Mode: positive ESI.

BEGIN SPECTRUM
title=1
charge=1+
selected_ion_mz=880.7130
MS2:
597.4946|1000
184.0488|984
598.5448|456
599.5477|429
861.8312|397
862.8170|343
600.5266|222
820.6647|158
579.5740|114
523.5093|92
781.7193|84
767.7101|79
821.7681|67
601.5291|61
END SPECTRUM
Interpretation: Tentative composition C52H99NO7P+. A better scan would help confirm this. Retention 24.8 min.

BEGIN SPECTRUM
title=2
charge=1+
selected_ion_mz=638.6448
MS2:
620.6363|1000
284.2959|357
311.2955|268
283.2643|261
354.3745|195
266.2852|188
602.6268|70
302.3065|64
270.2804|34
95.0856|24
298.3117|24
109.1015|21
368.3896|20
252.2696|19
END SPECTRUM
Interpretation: Probably Cer 41:0;O2, C41H83NO3, as [M+H]+. Retention 25.2 min.
Peak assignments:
- 620.6363 C41H82NO2+ loss of H2O
- 602.6268 C41H80NO+ loss of 2 H2O
- 354.3745 C23H48NO+
- 311.2955 C20H39O2+
- 302.3065 C18H40NO2+
- 284.2959 C18H38NO+
- 283.2643 C18H35O2+
- 266.2852 C18H36N+

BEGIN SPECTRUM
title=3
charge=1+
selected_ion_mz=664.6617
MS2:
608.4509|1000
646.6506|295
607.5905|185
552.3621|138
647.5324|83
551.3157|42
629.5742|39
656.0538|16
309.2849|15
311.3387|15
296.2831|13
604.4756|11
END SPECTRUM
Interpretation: Tentative composition C43H86NO3+. A better scan would help confirm this. Some main peaks are unassigned, so the spectrum may be mixed. Retention 25.6 min.

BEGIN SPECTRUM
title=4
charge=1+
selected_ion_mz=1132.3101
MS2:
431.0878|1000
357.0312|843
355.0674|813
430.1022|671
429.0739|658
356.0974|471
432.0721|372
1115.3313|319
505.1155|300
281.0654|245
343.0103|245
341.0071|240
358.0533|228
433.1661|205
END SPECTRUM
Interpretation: Likely siloxane background ion. A better scan would help confirm this. Retention 25.5 min.

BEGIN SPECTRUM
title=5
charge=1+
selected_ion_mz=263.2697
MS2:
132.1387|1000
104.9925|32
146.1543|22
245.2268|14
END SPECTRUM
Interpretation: Tentative composition C14H35N2O2+. Retention 25.4 min.
Peak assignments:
- 132.1387 C7H18NO+ loss of C7H17NO

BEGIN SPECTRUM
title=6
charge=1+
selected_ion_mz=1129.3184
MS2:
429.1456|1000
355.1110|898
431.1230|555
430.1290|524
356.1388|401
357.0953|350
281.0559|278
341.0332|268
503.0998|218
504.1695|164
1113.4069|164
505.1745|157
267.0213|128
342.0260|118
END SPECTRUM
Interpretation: Likely siloxane background ion. A better scan would help confirm this. Retention 25.5 min.

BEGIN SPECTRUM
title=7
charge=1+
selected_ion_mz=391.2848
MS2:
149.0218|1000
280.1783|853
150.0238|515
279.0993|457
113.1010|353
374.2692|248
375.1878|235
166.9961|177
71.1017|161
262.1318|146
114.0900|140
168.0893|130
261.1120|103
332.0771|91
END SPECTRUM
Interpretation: Tentative composition C24H39O4+. Some main peaks are unassigned, so the spectrum may be mixed. Retention 24.9 min.

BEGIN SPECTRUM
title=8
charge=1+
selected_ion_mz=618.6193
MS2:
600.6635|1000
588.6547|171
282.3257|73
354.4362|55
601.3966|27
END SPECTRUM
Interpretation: Likely inorganic or metal-containing ion. Retention 24.9 min.

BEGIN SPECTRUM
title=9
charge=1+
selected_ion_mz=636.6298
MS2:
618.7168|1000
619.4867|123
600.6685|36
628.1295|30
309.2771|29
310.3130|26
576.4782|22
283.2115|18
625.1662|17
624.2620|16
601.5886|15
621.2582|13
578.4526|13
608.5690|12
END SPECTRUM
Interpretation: Composition C41H82NO3+; not identified further. A better scan would help confirm this. Some main peaks are unassigned, so the spectrum may be mixed. Retention 24.9 min.

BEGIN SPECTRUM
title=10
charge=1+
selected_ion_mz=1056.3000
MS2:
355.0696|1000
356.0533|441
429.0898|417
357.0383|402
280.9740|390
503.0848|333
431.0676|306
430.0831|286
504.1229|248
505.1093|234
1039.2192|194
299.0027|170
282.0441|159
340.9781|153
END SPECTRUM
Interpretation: Likely siloxane background ion. A better scan would help confirm this. Retention 25.1 min.

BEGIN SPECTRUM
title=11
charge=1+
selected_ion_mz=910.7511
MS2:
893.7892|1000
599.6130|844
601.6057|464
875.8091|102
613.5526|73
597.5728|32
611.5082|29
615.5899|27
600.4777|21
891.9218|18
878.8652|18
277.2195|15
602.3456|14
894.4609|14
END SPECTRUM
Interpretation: Tentative composition C57H100NO7+. A better scan would help confirm this. Retention 25.9 min.

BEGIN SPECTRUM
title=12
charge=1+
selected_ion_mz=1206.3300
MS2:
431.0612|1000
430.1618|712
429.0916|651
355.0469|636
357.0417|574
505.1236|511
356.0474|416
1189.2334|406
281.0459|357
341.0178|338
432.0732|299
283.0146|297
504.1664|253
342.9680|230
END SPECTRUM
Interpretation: Likely siloxane background ion. A better scan would help confirm this. Retention 25.8 min.

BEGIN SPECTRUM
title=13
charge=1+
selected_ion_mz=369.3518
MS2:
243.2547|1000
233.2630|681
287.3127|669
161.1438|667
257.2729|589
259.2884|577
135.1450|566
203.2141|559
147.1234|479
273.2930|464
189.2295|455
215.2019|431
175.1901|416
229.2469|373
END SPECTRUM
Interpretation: Composition C27H45+; not identified further. A better scan would help confirm this. Some main peaks are unassigned, so the spectrum may be mixed. Retention 25.4 min.

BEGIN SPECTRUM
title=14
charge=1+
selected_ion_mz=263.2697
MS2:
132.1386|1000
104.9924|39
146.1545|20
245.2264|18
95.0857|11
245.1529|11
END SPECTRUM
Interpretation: Tentative composition C14H35N2O2+. Retention 25.1 min.
Peak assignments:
- 132.1386 C7H18NO+ loss of C7H17NO

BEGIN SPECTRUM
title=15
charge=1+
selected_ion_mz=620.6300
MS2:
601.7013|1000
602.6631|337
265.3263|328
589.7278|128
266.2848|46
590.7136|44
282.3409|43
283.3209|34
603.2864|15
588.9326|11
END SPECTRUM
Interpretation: Likely inorganic or metal-containing ion. A better scan would help confirm this. Retention 25.0 min.

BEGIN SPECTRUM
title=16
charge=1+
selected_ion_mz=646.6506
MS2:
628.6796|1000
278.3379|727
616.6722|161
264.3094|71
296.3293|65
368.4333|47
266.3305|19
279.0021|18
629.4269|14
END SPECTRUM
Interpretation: Tentative composition C43H84NO2+. A better scan would help confirm this. Some main peaks are unassigned, so the spectrum may be mixed. Retention 25.5 min.

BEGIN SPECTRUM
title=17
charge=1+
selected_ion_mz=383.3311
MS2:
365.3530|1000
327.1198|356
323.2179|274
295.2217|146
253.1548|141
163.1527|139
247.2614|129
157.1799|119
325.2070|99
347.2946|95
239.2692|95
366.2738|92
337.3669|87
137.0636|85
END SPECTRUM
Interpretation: Tentative composition C27H43O+. A better scan would help confirm this. Retention 25.0 min.

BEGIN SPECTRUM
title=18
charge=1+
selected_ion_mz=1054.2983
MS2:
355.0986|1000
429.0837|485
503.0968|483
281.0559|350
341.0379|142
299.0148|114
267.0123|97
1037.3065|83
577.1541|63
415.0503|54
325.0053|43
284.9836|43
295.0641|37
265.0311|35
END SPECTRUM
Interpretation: Likely siloxane background ion. A better scan would help confirm this. Retention 25.1 min.

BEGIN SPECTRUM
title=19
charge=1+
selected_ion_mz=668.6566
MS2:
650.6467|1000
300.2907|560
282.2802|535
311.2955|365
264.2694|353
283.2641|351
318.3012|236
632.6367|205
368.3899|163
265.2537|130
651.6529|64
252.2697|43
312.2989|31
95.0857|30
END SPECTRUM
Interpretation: Probably Cer 42:0;O3, C42H85NO4, as [M+H]+. Retention 24.8 min.
Peak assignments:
- 650.6467 C42H84NO3+ loss of H2O
- 632.6367 C42H82NO2+ loss of 2 H2O
- 368.3899 C24H50NO+
- 318.3012 C18H40NO3+
- 311.2955 C20H39O2+
- 300.2907 C18H38NO2+
- 283.2641 C18H35O2+
- 282.2802 C18H36NO+
- 265.2537 C18H33O+
- 264.2694 C18H34N+
- 252.2697 C17H34N+

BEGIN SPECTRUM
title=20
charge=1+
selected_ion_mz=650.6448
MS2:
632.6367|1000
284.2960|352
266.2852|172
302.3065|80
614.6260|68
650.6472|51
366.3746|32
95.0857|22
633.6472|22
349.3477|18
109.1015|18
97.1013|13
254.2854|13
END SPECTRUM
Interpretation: A weak lead: Cer 42:1;O2, C42H83NO3, [M+H]+. Retention 24.7 min.
Peak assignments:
- 650.6472 precursor
- 632.6367 C42H82NO2+ loss of H2O
- 614.6260 C42H80NO+ loss of 2 H2O
- 302.3065 C18H40NO2+
- 284.2960 C18H38NO+
- 266.2852 C18H36N+

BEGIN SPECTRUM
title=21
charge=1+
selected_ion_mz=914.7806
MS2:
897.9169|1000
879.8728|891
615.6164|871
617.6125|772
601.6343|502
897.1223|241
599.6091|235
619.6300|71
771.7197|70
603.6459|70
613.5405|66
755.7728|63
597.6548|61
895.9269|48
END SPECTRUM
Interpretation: Composition C57H104NO7+; not identified further. A better scan would help confirm this. Retention 25.7 min.

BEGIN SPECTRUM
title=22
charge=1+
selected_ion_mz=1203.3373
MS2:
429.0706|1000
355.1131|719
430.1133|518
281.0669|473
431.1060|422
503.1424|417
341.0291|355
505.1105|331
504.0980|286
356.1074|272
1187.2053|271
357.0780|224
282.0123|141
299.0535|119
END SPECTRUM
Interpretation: Likely siloxane background ion. A better scan would help confirm this. Retention 25.8 min.

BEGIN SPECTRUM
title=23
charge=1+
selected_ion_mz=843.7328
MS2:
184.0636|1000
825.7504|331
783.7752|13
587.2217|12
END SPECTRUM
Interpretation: Tentative composition C49H100N2O6P+. A better scan would help confirm this. Retention 25.1 min.

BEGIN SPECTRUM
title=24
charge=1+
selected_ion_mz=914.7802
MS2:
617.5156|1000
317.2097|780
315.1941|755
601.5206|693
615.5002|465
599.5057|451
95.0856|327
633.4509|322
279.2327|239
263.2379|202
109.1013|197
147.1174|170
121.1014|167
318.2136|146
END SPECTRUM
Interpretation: Tentative composition C57H104NO7+. Retention 25.4 min.
Peak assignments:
- 617.5156 C39H69O5+
- 615.5002 C39H67O5+
- 601.5206 C39H69O4+
- 599.5057 C39H67O4+
- 279.2327 C18H31O2+
- 263.2379 C18H31O+
- 147.1174 C11H15+
- 121.1014 C9H13+
- 109.1013 C8H13+
- 95.0856 C7H11+

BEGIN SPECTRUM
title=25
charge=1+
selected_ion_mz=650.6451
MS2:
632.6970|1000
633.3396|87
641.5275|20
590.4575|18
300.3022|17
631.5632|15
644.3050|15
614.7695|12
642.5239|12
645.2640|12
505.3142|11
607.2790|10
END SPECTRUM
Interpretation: Composition C42H84NO3+; not identified further. A better scan would help confirm this. Some main peaks are unassigned, so the spectrum may be mixed. Retention 25.4 min.

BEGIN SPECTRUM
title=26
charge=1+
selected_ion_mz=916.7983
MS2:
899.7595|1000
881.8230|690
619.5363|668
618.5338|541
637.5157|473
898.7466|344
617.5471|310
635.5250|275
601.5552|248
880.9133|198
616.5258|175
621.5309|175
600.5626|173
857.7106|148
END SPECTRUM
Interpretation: Tentative composition C57H106NO7+. Retention 25.2 min.

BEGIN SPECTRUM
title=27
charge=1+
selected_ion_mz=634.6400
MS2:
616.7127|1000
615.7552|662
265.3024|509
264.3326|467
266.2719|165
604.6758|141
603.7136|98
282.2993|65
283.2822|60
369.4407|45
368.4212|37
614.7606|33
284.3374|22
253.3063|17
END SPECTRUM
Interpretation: Tentative composition C42H82NO2+. The selected precursor is its M+2 isotope peak. Retention 25.3 min.

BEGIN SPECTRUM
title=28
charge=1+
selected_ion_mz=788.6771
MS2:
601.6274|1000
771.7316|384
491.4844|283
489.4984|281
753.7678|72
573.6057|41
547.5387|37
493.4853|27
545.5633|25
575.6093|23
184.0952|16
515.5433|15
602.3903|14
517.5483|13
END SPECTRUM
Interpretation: Tentative composition C49H90NO6+. Retention 25.8 min.
Peak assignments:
- 601.6274 C42H81O+ loss of C7H9NO5
- 491.4844 C33H63O2+

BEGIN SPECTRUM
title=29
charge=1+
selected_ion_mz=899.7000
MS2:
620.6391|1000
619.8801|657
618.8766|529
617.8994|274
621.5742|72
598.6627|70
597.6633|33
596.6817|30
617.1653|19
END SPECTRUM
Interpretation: Tentative composition C57H94NaO6+. The selected precursor is its M+2 isotope peak. Retention 26.0 min.

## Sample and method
Species: Homo sapiens
Acquired on: LTQ Velos ETD
Study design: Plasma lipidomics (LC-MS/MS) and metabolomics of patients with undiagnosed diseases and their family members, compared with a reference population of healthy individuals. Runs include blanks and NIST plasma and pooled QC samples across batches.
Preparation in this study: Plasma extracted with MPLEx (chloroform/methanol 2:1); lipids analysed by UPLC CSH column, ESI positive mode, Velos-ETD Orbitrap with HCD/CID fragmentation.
This injection: material: blood plasma; method: LC-MS/MS lipidomics, positive mode
Data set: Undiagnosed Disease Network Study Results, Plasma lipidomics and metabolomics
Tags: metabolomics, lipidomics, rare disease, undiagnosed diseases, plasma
